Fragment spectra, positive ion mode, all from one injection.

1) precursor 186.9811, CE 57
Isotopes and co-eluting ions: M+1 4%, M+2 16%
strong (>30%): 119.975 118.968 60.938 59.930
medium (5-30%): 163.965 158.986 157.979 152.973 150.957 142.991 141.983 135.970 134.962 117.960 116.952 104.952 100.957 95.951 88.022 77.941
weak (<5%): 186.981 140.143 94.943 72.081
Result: Likely inorganic or metal-containing ion. RT 1.2 min.

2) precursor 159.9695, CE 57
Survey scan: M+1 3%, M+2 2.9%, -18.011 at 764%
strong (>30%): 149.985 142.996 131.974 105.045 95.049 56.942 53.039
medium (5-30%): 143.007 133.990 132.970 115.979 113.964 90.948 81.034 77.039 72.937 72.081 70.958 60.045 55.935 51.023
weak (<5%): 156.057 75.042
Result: Likely iron adduct ion: FeC3H6NO3+. This scan alone may not settle the call. RT 1.2 min.

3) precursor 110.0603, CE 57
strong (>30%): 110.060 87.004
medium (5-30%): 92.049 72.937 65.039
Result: Ion C6H8NO+, likely [M+H]+ of C6H7NO; structure open. RT 1.2 min.

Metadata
Organism listed for the study: Eggerthella lenta
MS platform: Thermo Q Exactive HF hybrid Orbitrap
This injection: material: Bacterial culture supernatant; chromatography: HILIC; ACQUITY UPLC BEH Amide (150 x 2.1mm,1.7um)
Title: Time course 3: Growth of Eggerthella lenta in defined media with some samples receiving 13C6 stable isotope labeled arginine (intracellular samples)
